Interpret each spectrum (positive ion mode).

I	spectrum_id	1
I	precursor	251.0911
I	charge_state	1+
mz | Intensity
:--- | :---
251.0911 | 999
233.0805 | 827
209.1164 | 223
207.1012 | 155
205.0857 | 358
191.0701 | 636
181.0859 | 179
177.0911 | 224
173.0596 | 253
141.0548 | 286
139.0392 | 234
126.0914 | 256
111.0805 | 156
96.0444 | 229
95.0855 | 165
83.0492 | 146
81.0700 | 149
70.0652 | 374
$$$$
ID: Neutral losses: H2O to 233.0805, CH2O2 to 205.0857, C2H4O2 to 191.0701, C2H2O3 to 177.0911. Fragments with one fitting formula: 141.0548 C7H9O3+, 139.0392 C7H7O3+, 70.0652 C4H8N+. Possible markers: 70.0652 (proline immonium). RT = 0.8 min

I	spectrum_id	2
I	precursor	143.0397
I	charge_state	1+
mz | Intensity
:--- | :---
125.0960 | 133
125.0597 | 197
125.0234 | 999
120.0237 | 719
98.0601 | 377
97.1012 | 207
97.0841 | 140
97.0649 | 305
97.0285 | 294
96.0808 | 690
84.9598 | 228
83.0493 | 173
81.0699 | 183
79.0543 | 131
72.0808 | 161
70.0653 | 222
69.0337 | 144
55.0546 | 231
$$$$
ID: Fragments with one fitting formula: 98.0601 C5H8NO+, 97.0649 C6H9O+, 70.0653 C4H8N+. Possible markers: 70.0653 (proline immonium). RT = 0.9 min

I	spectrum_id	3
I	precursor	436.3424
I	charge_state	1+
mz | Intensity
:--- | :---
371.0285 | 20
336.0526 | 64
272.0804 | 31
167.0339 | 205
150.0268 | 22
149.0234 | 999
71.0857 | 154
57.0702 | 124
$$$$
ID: Fragment formulas: 167.0339 C8H7O4+, 149.0234 C8H5O3+. C26H46NO4+; most likely C26H42O4 as [M+NH4]+. No structure assigned. Class: Benzene and substituted derivatives. (p = 0.91). RT = 0.9 min.
Possible structures for C26H42O4 [M+NH4]+ (probability): Dinonyl phthalate, CCCCCCCCCOC(=O)c1ccccc1C(=O)OCCCCCCCCC 0.11 | Octyl decyl phthalate, CCCCCCCCCCOC(=O)c1ccccc1C(=O)OCCCCCCCC 0.05 | 1-O-heptyl 2-O-undecyl benzene-1,2-dicarboxylate, CCCCCCCCCCCOC(=O)c1ccccc1C(=O)OCCCCCCC 0.04 | bis(2-ethylheptyl) benzene-1,2-dicarboxylate, CCCCCC(CC)COC(=O)c1ccccc1C(=O)OCC(CC)CCCCC 0.03 | not listed 0.77

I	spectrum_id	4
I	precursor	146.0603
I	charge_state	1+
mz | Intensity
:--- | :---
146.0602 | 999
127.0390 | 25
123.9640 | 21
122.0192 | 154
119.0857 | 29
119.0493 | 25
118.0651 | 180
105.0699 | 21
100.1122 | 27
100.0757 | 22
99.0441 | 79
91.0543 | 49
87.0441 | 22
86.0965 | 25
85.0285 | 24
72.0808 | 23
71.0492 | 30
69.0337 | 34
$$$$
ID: Neutral losses: HCN to 119.0493, CO to 118.0651. Fragments: 118.0651 C8H8N+, 91.0543 C7H7+. Best ion formula, uncertain: C9H8NO+. RT = 0.9 min

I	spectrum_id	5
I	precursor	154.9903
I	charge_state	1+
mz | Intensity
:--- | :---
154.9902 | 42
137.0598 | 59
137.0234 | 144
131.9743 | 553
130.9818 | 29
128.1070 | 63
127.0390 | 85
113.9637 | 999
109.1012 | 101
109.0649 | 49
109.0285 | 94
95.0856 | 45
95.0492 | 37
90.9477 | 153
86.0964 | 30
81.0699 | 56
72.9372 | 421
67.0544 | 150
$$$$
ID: Likely inorganic or metal-containing ion. (p = 0.80). RT = 0.9 min

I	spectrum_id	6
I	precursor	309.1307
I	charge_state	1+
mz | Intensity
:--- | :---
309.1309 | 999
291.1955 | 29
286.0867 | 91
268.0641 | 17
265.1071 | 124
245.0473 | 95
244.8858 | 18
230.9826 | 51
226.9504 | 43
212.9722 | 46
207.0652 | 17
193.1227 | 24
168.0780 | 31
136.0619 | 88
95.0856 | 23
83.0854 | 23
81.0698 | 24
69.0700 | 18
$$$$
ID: Best ion formula, uncertain: C14H22NaO6+. This ion alone may not settle the call. RT = 0.9 min

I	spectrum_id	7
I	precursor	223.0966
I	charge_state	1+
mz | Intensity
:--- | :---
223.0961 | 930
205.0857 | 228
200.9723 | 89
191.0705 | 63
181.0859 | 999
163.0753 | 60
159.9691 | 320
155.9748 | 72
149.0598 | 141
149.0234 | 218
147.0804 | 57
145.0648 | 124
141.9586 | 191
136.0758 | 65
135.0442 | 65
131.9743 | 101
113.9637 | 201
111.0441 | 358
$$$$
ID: Neutral losses: H2O to 205.0857, C2H2O to 181.0859. C12H15O4+; most likely C12H14O4 as [M+H]+. No structure assigned. (p = 0.81). RT = 0.9 min

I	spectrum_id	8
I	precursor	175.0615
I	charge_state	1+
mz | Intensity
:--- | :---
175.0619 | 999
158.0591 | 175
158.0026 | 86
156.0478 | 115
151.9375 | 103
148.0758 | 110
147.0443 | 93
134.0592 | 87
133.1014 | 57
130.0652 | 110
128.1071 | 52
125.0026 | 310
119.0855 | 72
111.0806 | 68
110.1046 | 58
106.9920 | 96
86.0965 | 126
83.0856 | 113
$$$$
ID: Fragments with one fitting formula: 130.0652 C9H8N+, 86.0965 C5H12N+, 83.0856 C6H11+. Possible markers: 130.0652 (indole methylene), 86.0965 (leucine or isoleucine immonium). RT = 0.9 min

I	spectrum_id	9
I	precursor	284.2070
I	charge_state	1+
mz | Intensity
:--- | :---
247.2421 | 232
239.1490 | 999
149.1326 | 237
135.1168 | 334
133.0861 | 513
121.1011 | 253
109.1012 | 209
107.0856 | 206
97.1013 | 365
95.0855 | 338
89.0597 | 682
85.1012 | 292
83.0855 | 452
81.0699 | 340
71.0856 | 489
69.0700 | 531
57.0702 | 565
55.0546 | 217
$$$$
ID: Neutral losses: C2H7N to 239.1490. Main product ions: 239.1490 C10H23O6+, 89.0597 C4H9O2+. C12H30NO6+; most likely C12H26O6 as [M+NH4]+. No structure assigned. (p = 0.86). RT = 0.9 min.
Possible structures for C12H26O6 [M+NH4]+ (probability): 3,6,9,12,15-Pentaoxaheptadecan-1-ol, CCOCCOCCOCCOCCOCCO 0.11 | not listed 0.89

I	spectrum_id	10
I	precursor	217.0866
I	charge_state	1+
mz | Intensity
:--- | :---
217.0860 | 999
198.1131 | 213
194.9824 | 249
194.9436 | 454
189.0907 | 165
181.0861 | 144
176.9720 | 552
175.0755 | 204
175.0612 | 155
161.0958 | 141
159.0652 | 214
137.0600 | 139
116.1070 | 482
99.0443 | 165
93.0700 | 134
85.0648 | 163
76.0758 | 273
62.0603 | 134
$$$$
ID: Neutral losses: CO to 189.0907, C2H2O to 175.0755. Fragments with one fitting formula: 99.0443 C5H7O2+, 85.0648 C5H9O+, 76.0758 C3H10NO+. RT = 0.9 min

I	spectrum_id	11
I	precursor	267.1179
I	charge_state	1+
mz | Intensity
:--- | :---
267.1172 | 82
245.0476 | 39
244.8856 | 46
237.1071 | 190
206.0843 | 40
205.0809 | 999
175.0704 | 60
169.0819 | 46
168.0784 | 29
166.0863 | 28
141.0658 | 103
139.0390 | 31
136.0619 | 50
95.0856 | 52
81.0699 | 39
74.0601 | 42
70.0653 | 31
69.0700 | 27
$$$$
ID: Neutral losses: CH2O to 237.1071. C8H16N6NaO3+; most likely C8H16N6O3 as [M+Na]+. No structure assigned. A better scan would help confirm this. (p = 0.73). RT = 0.9 min.
Possible structures for C8H16N6O3 [M+Na]+ (probability): COCN(COC)c1nc(N)nc(NCO)n1 0.34 | COCNc1nc(NCO)nc(NCOC)n1 0.07 | COCNc1nc(N)nc(N(CO)COC)n1 0.04 | not listed 0.55

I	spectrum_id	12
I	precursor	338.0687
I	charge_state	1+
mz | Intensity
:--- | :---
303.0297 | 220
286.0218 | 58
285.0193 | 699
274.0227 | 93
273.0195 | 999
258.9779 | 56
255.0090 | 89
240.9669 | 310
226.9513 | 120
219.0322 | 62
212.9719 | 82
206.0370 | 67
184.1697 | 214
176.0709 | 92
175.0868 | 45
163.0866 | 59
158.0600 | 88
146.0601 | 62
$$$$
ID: Fragments: 303.0297 C12H13Cl2N2O3+, 285.0193 C12H11Cl2N2O2+, 273.0195 C11H11Cl2N2O2+, 176.0709 C10H10NO2+. C12H18Cl2N3O4+; most likely C12H14Cl2N2O4 as [M+NH4]+. No structure assigned. Class: Benzene and substituted derivatives. (p = 0.85). RT = 0.9 min.
Possible structures for C12H14Cl2N2O4 [M+NH4]+ (probability): NC(=O)c1ccc(C(O)C(CO)NC(=O)C(Cl)Cl)cc1 0.18 | O=CNc1ccc(C(O)C(CO)NC(=O)C(Cl)Cl)cc1 (in silico) 0.12 | not listed 0.70

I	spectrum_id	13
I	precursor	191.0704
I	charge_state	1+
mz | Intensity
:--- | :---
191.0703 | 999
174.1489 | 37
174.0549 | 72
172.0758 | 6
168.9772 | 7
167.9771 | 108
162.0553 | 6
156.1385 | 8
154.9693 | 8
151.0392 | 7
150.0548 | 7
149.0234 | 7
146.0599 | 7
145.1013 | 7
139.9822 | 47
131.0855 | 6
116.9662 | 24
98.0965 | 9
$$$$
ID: Best ion formula, uncertain: C11H11O3+. A better scan would help confirm this. RT = 0.9 min

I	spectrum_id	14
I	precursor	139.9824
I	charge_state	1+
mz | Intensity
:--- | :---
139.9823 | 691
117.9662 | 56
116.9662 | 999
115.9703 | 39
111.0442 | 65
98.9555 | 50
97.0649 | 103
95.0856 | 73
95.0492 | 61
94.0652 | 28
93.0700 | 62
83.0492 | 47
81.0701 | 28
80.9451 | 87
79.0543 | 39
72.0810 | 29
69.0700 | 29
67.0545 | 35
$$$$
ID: Unassigned. RT = 0.9 min

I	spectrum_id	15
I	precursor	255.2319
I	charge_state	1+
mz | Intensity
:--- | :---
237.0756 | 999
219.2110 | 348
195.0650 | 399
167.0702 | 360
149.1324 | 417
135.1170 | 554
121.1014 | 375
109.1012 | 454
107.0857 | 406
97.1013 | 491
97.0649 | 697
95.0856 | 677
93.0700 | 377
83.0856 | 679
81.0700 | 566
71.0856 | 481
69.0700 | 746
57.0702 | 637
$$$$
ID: Neutral losses: 2 H2O to 219.2110. Fragments with one fitting formula: 97.0649 C6H9O+, 83.0856 C6H11+, 69.0700 C5H9+. RT = 1.0 min

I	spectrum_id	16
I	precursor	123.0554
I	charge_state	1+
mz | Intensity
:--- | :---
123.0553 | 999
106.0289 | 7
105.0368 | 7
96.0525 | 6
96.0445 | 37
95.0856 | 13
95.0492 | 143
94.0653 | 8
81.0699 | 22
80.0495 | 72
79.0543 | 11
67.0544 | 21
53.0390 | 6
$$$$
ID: Neutral losses: HCN to 96.0445, HNCO to 80.0495. Fragment formulas: 96.0445 C5H6NO+, 80.0495 C5H6N+, 67.0544 C5H7+. The ion is C6H7N2O+. RT = 1.0 min

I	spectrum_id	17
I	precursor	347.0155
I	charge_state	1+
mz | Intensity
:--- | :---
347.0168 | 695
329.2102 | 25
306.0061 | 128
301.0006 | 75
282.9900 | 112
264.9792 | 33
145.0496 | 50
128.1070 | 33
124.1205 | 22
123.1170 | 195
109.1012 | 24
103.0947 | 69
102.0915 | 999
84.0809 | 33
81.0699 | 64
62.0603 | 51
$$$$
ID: Fragments with one fitting formula: 123.1170 C9H15+, 102.0915 C5H12NO+, 81.0699 C6H9+. RT = 1.0 min

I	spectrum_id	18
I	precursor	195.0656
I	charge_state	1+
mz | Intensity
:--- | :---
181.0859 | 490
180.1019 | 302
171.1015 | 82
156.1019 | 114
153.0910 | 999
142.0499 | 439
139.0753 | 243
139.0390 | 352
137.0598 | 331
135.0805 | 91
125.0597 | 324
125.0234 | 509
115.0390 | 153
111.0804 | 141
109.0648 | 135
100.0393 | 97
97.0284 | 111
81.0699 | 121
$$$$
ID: Neutral losses: C3H2O3 to 109.0648. Fragment formulas: 139.0390 C7H7O3+, 137.0598 C8H9O2+, 125.0234 C6H5O3+. C10H11O4+; most likely C10H10O4 as [M+H]+. No structure assigned. (p = 0.80). RT = 1.0 min

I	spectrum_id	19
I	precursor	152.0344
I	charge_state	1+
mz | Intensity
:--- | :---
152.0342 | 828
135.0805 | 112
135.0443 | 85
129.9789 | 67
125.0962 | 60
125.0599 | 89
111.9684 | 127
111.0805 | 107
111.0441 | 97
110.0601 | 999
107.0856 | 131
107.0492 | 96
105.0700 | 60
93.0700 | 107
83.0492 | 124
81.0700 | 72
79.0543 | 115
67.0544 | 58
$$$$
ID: The ion is C7H6NO3+. This ion alone may not settle the call. Much of the strong signal is not assigned to this ion. RT = 1.0 min

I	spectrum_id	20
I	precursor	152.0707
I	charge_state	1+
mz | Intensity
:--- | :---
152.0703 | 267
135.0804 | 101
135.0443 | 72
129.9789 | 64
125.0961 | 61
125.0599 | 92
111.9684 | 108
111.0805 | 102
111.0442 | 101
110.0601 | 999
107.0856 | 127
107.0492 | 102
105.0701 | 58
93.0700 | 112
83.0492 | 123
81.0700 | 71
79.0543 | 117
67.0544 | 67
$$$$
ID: Neutral losses: C2H2O to 110.0601, CH3NO to 107.0492. Main product ions: 110.0601 C6H8NO+, 83.0492 C5H7O+. Tentatively Acetaminophen, CC(=O)Nc1ccc(O)cc1 (C8H9NO2, [M+H]+). (p = 0.50). RT = 1.0 min.
Possible structures for C8H9NO2 [M+H]+ (probability): Acetaminophen, CC(=O)Nc1ccc(O)cc1 0.50 | 3-Acetamidophenol, CC(=O)Nc1cccc(O)c1 0.13 | N-(6-oxocyclohexa-1,4-dien-1-yl)acetamide, CC(=O)NC1=CCC=CC1=O 0.03 | not listed 0.34

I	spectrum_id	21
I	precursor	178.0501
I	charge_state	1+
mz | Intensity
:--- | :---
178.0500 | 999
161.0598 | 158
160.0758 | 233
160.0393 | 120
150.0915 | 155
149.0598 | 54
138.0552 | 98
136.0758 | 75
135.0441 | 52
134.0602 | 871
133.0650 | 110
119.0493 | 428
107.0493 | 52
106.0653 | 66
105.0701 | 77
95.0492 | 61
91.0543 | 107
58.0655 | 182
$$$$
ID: Neutral losses: H2O to 160.0393, CO2 to 134.0602. Assigned ions: 160.0393 C9H6NO2+, 134.0602 C8H8NO+, 119.0493 C8H7O+, 91.0543 C7H7+. C9H8NO3+; most likely C9H7NO3 as [M+H]+. No structure assigned. (p = 0.82). RT = 1.1 min

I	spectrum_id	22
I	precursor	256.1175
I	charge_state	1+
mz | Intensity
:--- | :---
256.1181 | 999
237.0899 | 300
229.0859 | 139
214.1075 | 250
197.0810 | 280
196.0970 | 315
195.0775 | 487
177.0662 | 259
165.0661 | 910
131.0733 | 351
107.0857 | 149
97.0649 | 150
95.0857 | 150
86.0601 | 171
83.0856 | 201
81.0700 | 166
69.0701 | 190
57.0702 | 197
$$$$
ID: Neutral losses: C2H2O to 214.1075, C2H4O2 to 196.0970. Best ion formula, uncertain: C12H18NO5+. A better scan would help confirm this. (p = 0.88). RT = 1.1 min

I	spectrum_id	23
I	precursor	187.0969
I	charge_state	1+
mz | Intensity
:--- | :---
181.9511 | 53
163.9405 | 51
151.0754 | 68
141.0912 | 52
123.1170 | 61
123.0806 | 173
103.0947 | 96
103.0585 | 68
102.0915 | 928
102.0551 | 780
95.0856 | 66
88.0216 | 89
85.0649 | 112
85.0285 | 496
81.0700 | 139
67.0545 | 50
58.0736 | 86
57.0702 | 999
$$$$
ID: Neutral losses: CH2O2 + H2O to 123.0806. Main product ions: 123.0806 C8H11O+, 85.0285 C4H5O2+, 57.0702 C4H9+. Best ion formula, uncertain: C9H15O4+. (p = 0.61). RT = 1.1 min

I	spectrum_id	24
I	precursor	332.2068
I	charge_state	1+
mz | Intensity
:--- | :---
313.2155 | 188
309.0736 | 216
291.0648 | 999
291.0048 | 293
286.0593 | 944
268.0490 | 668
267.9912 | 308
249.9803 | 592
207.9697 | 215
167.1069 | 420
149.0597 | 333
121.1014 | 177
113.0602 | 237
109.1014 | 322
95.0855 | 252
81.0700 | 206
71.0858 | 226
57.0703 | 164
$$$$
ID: The ion is C16H30NO6+. A better scan would help confirm this. Much of the strong signal is not assigned to this ion. RT = 1.2 min

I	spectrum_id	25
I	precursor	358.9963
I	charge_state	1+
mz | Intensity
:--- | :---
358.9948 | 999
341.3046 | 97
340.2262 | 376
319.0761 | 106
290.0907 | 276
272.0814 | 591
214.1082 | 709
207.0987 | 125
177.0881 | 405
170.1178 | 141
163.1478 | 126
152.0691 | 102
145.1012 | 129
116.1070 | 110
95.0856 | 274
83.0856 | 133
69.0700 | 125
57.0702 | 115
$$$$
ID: Best ion formula, uncertain: C12H14Cl2KN2O4+. This ion alone may not settle the call. RT = 1.2 min

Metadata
Species named by the depositors: Alternaria
Instrument: Q Exactive
This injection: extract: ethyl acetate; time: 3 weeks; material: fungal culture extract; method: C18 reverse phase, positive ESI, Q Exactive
Data set: Chemical and Genetic Fungal Diversity
